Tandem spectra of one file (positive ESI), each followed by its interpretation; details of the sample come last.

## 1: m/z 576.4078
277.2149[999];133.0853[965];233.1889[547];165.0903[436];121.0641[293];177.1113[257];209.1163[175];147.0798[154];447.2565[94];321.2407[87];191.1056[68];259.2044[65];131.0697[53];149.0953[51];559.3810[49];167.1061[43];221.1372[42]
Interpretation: [M+NH4]+ of C30H54O9; best candidate, uncertain: Anapoe-X-114, CC(C)(C)CC(C)(C)c1ccc(OCCOCCOCCOCCOCCOCCOCCOCCO)cc1. Class: Benzene and substituted derivatives. RT = 8.7 min.
Fragment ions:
m/z 121.0641 C8H9O+
m/z 131.0697 C6H11O3+
m/z 133.0853 C6H13O3+
m/z 147.0798 C10H11O+
m/z 149.0953 C10H13O+
m/z 165.0903 C10H13O2+
m/z 167.1061 C10H15O2+
m/z 177.1113 C8H17O4+
m/z 191.1056 C12H15O2+
m/z 209.1163 C12H17O3+
m/z 221.1372 C10H21O5+
m/z 233.1889 C16H25O+
m/z 259.2044 C18H27O+
m/z 277.2149 C18H29O2+
m/z 447.2565 C22H39O9+
m/z 559.3810 C30H55O9+ (NH3 lost)
Structure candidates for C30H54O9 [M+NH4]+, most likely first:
Anapoe-X-114, CC(C)(C)CC(C)(C)c1ccc(OCCOCCOCCOCCOCCOCCOCCOCCO)cc1 0.61
not listed 0.39

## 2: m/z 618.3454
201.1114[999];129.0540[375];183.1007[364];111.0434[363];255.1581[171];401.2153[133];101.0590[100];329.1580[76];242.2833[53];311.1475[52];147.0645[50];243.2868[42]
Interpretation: [M+NH4]+ of C30H48O12, probably (AA-BD)3 cyclic, O=C1CCCCC(=O)OCCCCOC(=O)CCCCC(=O)OCCCCOC(=O)CCCCC(=O)OCCCCO1. Class: Carboxylic acids and derivatives. RT = 8.7 min.
Fragment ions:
m/z 101.0590 C5H9O2+
m/z 111.0434 C6H7O2+
m/z 129.0540 C6H9O3+
m/z 147.0645 C6H11O4+
m/z 183.1007 C10H15O3+
m/z 201.1114 C10H17O4+
m/z 242.2833 C16H36N+
m/z 255.1581 C14H23O4+
m/z 311.1475 C16H23O6+
m/z 329.1580 C16H25O7+
m/z 401.2153 C20H33O8+
Structure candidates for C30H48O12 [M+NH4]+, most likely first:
(AA-BD)3 cyclic, O=C1CCCCC(=O)OCCCCOC(=O)CCCCC(=O)OCCCCOC(=O)CCCCC(=O)OCCCCO1 0.82
not listed 0.18

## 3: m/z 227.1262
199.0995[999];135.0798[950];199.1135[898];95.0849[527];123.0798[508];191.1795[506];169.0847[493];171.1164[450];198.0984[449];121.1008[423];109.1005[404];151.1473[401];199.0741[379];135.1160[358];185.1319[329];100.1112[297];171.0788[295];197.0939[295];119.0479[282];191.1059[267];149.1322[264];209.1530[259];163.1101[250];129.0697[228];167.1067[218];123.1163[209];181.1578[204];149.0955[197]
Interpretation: Tentative composition C12H19O4+. RT = 8.7 min

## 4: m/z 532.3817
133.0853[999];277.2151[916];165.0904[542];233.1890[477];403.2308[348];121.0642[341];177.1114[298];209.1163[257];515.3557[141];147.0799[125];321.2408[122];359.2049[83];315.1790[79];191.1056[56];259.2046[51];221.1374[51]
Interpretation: [M+NH4]+ of C28H50O8, probably CC(C)(C)CC(C)(C)c1ccc(OCCOCCOCCOCCOCCOCCOCCO)cc1. Class: Benzene and substituted derivatives. RT = 8.8 min.
Fragment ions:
m/z 121.0642 C8H9O+
m/z 147.0799 C10H11O+
m/z 165.0904 C10H13O2+
m/z 191.1056 C12H15O2+
m/z 209.1163 C12H17O3+
m/z 233.1890 C16H25O+ (*CCOc1ccc(C(C)(C)CC(C)(C)C)cc1)
m/z 259.2046 C18H27O+
m/z 277.2151 C18H29O2+ (*CCOCCOc1ccc(C(C)(C)CC(C)(C)C)cc1)
m/z 315.1790 C16H27O6+
m/z 359.2049 C18H31O7+
m/z 403.2308 C20H35O8+ (*c1ccc(OCCOCCOCCOCCOCCOCCOCCO)cc1)
m/z 515.3557 C28H51O8+ (NH3 lost)
Structure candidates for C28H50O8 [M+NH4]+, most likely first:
CC(C)(C)CC(C)(C)c1ccc(OCCOCCOCCOCCOCCOCCOCCO)cc1 0.74
not listed 0.26

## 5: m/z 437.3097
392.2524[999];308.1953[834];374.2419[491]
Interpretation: Tentative composition C23H41N4O4+. RT = 8.9 min.
Fragment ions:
m/z 308.1953 C16H26N3O3+
m/z 374.2419 C21H32N3O3+ (C2H9NO lost)
m/z 392.2524 C21H34N3O4+ (C2H7N lost)

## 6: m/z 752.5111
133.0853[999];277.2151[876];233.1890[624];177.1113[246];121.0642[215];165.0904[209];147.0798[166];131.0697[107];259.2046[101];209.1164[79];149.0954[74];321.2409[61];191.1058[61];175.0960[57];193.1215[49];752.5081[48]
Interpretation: [M+NH4]+ of C38H70O13; a weak lead is CC(C)(C)CC(C)(C)c1ccc(OCCOCCOCCOCCOCCOCCOCCOCCOCCOCCOCCOCCO)cc1 or something close to it. RT = 8.9 min.
Fragment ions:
m/z 121.0642 C8H9O+
m/z 131.0697 C6H11O3+
m/z 133.0853 C6H13O3+
m/z 147.0798 C10H11O+
m/z 149.0954 C10H13O+
m/z 165.0904 C10H13O2+
m/z 175.0960 C8H15O4+
m/z 177.1113 C8H17O4+
m/z 191.1058 C12H15O2+
m/z 193.1215 C12H17O2+
m/z 209.1164 C12H17O3+
m/z 233.1890 C16H25O+
m/z 259.2046 C18H27O+
m/z 277.2151 C18H29O2+
m/z 321.2409 C20H33O3+
m/z 752.5081 precursor
Structure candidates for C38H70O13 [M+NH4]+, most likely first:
CC(C)(C)CC(C)(C)c1ccc(OCCOCCOCCOCCOCCOCCOCCOCCOCCOCCOCCOCCO)cc1 0.25
CCCCCCCCc1ccc(OCCOCCOCCOCCOCCOCCOCCOCCOCCOCCOCCOCCO)cc1 0.17
not listed 0.58

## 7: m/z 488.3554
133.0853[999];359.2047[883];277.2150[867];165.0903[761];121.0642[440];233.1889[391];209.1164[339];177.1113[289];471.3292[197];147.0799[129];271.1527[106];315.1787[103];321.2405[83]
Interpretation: [M+NH4]+ of C26H46O7, probably CC(C)(C)CC(C)(C)c1ccc(OCCOCCOCCOCCOCCOCCO)cc1. Class: Benzene and substituted derivatives. RT = 9.0 min.
Fragment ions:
m/z 121.0642 C8H9O+
m/z 147.0799 C10H11O+
m/z 165.0903 C10H13O2+
m/z 209.1164 C12H17O3+
m/z 233.1889 C16H25O+ (*CCOc1ccc(C(C)(C)CC(C)(C)C)cc1)
m/z 271.1527 C14H23O5+
m/z 315.1787 C16H27O6+
m/z 359.2047 C18H31O7+ (*c1ccc(OCCOCCOCCOCCOCCOCCO)cc1)
m/z 471.3292 C26H47O7+ (NH3 lost)
Structure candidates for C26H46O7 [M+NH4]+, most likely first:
CC(C)(C)CC(C)(C)c1ccc(OCCOCCOCCOCCOCCOCCO)cc1 0.73
not listed 0.27

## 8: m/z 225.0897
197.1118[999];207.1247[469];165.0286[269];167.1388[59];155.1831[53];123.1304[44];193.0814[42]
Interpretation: Ion formula C15H13O2+; adduct and structure open. This scan alone may not settle the call. Some main peaks are unassigned, so the spectrum may be mixed. RT = 9.1 min

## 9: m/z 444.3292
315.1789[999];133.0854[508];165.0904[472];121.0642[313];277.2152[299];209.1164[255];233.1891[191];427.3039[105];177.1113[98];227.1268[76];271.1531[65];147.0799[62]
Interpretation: [M+NH4]+ of C24H42O6, probably CC(C)(C)CC(C)(C)c1ccc(OCCOCCOCCOCCOCCO)cc1. RT = 9.2 min.
Fragment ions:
m/z 121.0642 C8H9O+
m/z 147.0799 C10H11O+
m/z 165.0904 C10H13O2+
m/z 209.1164 C12H17O3+
m/z 227.1268 C12H19O4+
m/z 233.1891 C16H25O+ (*CCOc1ccc(C(C)(C)CC(C)(C)C)cc1)
m/z 271.1531 C14H23O5+
m/z 315.1789 C16H27O6+ (*c1ccc(OCCOCCOCCOCCOCCO)cc1)
m/z 427.3039 C24H43O6+ (NH3 lost)
Structure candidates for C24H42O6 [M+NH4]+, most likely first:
CC(C)(C)CC(C)(C)c1ccc(OCCOCCOCCOCCOCCO)cc1 0.71
CCCCCC(C)(C)c1ccc(OCCOCCOCCOCCOCCO)cc1 0.04
not listed 0.25

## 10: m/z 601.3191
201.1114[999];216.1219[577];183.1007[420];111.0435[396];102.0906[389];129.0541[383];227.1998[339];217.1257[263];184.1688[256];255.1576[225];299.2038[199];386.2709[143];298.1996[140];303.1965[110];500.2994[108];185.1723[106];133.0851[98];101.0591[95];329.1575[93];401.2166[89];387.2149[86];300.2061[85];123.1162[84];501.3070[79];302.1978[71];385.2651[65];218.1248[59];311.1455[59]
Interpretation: Likely (AA-BD)3 cyclic, O=C1CCCCC(=O)OCCCCOC(=O)CCCCC(=O)OCCCCOC(=O)CCCCC(=O)OCCCCO1 or a close isomer (C30H48O12, [M+H]+). RT = 9.2 min.
Fragment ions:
m/z 101.0591 C5H9O2+
m/z 111.0435 C6H7O2+
m/z 123.1162 C9H15+
m/z 129.0541 C6H9O3+
m/z 133.0851 C6H13O3+
m/z 183.1007 C10H15O3+
m/z 201.1114 C10H17O4+
m/z 227.1998 C14H27O2+
m/z 255.1576 C14H23O4+
m/z 329.1575 C16H25O7+
m/z 401.2166 C20H33O8+
Structure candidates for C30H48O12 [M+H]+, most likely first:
(AA-BD)3 cyclic, O=C1CCCCC(=O)OCCCCOC(=O)CCCCC(=O)OCCCCOC(=O)CCCCC(=O)OCCCCO1 0.34
not listed 0.66

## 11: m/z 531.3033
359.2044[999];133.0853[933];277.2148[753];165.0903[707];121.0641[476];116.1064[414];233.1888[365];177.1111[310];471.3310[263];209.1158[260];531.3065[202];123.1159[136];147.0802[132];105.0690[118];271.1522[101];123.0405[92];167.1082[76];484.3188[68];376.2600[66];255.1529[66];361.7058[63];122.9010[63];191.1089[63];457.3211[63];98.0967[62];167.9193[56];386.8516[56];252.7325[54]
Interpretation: Candidate ion formulas, none certain: C29H43N2O7+ 0.59. Under C29H43N2O7+: fragment formulas: 376.2600 C26H34NO+, 359.2044 C18H31O7+, 277.2148 C18H29O2+, 271.1522 C14H23O5+, 255.1529 C9H23N2O6+, 233.1888 C16H25O+, 209.1158 C12H17O3+, 165.0903 C10H13O2+, 147.0802 C10H11O+, 123.1159 C9H15+, 121.0641 C8H9O+, 116.1064 C6H14NO+, 105.0690 C8H9+, 98.0967 C6H12N+. RT = 9.3 min

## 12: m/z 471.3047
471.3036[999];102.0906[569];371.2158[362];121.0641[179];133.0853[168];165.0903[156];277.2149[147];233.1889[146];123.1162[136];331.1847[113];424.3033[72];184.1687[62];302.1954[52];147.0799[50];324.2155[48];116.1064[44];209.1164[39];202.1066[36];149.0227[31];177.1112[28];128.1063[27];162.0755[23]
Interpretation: Low-mass fragments fit 133.0853 C6H13O3+, 123.1162 C9H15+, 121.0641 C8H9O+, 116.1064 C6H14NO+, 102.0906 C5H12NO+. Candidate ion formulas, none certain: C24H43N2O7+ 0.19. RT = 9.3 min

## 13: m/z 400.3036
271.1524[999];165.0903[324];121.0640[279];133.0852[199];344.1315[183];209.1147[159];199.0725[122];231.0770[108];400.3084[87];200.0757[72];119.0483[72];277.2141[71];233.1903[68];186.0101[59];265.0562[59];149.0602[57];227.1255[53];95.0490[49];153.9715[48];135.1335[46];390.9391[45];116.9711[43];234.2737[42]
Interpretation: [M+NH4]+ of C22H38O5; best candidate, uncertain: Triton X-45(n=4), CC(C)(C)CC(C)(C)c1ccc(OCCOCCOCCOCCO)cc1. This scan alone may not settle the call. RT = 9.3 min.
Fragment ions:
m/z 95.0490 C6H7O+
m/z 119.0483 C8H7O+
m/z 121.0640 C8H9O+
m/z 165.0903 C10H13O2+
m/z 271.1524 C14H23O5+
m/z 400.3084 precursor
Structure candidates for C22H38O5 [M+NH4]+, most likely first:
Triton X-45(n=4), CC(C)(C)CC(C)(C)c1ccc(OCCOCCOCCOCCO)cc1 0.57
CCCCCC(C)(C)c1ccc(OCCOCCOCCOCCO)cc1 0.03
not listed 0.40

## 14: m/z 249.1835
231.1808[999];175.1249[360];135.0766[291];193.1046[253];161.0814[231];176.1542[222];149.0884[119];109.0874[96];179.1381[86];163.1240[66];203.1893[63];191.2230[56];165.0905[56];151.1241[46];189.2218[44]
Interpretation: Tentative composition C16H25O2+. This scan alone may not settle the call. Some main peaks are unassigned, so the spectrum may be mixed. RT = 9.4 min

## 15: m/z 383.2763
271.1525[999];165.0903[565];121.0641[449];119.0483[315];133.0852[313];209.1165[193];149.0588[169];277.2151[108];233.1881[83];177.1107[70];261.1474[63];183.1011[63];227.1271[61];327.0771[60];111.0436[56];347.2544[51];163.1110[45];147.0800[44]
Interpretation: [M+H]+ of C22H38O5, probably Triton X-45(n=4), CC(C)(C)CC(C)(C)c1ccc(OCCOCCOCCOCCO)cc1. RT = 9.4 min.
Fragment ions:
m/z 111.0436 C6H7O2+
m/z 119.0483 C8H7O+
m/z 121.0641 C8H9O+
m/z 147.0800 C10H11O+
m/z 149.0588 C9H9O2+
m/z 163.1110 C11H15O+
m/z 165.0903 C10H13O2+
m/z 183.1011 C10H15O3+
m/z 209.1165 C12H17O3+
m/z 227.1271 C12H19O4+
m/z 233.1881 C16H25O+ (*CCOc1ccc(C(C)(C)CC(C)(C)C)cc1)
m/z 271.1525 C14H23O5+ (*c1ccc(OCCOCCOCCOCCO)cc1)
m/z 277.2151 C18H29O2+ (*CCOCCOc1ccc(C(C)(C)CC(C)(C)C)cc1)
Structure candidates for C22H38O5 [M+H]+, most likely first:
Triton X-45(n=4), CC(C)(C)CC(C)(C)c1ccc(OCCOCCOCCOCCO)cc1 0.75
not listed 0.25

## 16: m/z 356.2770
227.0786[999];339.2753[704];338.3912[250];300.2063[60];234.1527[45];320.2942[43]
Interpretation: Tentative composition C20H38NO4+. This scan alone may not settle the call. Some main peaks are unassigned, so the spectrum may be mixed. RT = 9.5 min

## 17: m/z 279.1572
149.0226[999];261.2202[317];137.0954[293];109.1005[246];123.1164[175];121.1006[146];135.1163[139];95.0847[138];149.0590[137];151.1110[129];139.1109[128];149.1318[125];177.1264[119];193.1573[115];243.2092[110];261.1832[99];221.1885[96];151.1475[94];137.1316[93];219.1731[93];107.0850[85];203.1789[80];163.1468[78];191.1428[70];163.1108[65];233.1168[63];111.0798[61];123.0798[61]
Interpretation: C16H23O4+; most likely C16H22O4 as [M+H]+. No structure assigned. Class: Benzene and substituted derivatives. RT = 9.7 min.
Fragment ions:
m/z 95.0847 C7H11+
m/z 107.0850 C8H11+
m/z 109.1005 C8H13+
m/z 111.0798 C7H11O+
m/z 121.1006 C9H13+
m/z 123.0798 C8H11O+
m/z 123.1164 C9H15+
m/z 135.1163 C10H15+
m/z 137.0954 C9H13O+
m/z 137.1316 C10H17+
m/z 139.1109 C9H15O+
m/z 149.0226 C8H5O3+
m/z 149.0590 C9H9O2+
m/z 149.1318 C11H17+
m/z 151.1110 C10H15O+
m/z 151.1475 C11H19+
m/z 163.1108 C11H15O+
m/z 163.1468 C12H19+
m/z 177.1264 C12H17O+
m/z 191.1428 C13H19O+ (C3H4O3 lost)
m/z 193.1573 C13H21O+ (C3H2O3 lost)
m/z 233.1168 C14H17O3+ (C2H6O lost)
Structure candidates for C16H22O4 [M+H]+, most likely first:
Diisobutyl phthalate, CC(C)COC(=O)c1ccccc1C(=O)OCC(C)C 0.27
Dibutyl phthalate, CCCCOC(=O)c1ccccc1C(=O)OCCCC 0.15
MEHP, CCCCC(CC)COC(=O)c1ccccc1C(=O)O 0.08
Octyl hydrogen phthalate, CCCCCCCCOC(=O)c1ccccc1C(=O)O 0.06
not listed 0.44

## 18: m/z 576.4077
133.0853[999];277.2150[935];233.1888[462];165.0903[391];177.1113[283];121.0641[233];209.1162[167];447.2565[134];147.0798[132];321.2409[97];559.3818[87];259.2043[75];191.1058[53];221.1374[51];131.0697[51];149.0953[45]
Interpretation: [M+NH4]+ of C30H54O9; best candidate, uncertain: Anapoe-X-114, CC(C)(C)CC(C)(C)c1ccc(OCCOCCOCCOCCOCCOCCOCCOCCO)cc1. RT = 9.7 min.
Fragment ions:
m/z 121.0641 C8H9O+
m/z 131.0697 C6H11O3+
m/z 133.0853 C6H13O3+
m/z 147.0798 C10H11O+
m/z 149.0953 C10H13O+
m/z 165.0903 C10H13O2+
m/z 177.1113 C8H17O4+
m/z 191.1058 C12H15O2+
m/z 209.1162 C12H17O3+
m/z 221.1374 C10H21O5+
m/z 233.1888 C16H25O+
m/z 259.2043 C18H27O+
m/z 277.2150 C18H29O2+
m/z 447.2565 C22H39O9+
m/z 559.3818 C30H55O9+ (NH3 lost)
Structure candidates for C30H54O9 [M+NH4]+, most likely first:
Anapoe-X-114, CC(C)(C)CC(C)(C)c1ccc(OCCOCCOCCOCCOCCOCCOCCOCCO)cc1 0.61
not listed 0.39

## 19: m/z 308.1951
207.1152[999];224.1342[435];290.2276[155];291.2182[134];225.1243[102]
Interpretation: Ion formula C16H26N3O3+; adduct and structure open. This scan alone may not settle the call. Some main peaks are unassigned, so the spectrum may be mixed. RT = 9.7 min

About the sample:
Source: Homo sapiens
MS platform: LTQ Orbitrap Velos
Study design: Primary human microvascular endothelial cells were infected with icMERS-CoV or mock-treated, and lipids were profiled over a 0 to 48 h time course. The design compares infected cells with time-matched mock controls to capture the host lipidome response.
Treatment: icMERS-CoV infection
Extract: MPLEx chloroform phase (lipids)
Time: 48 h
Material: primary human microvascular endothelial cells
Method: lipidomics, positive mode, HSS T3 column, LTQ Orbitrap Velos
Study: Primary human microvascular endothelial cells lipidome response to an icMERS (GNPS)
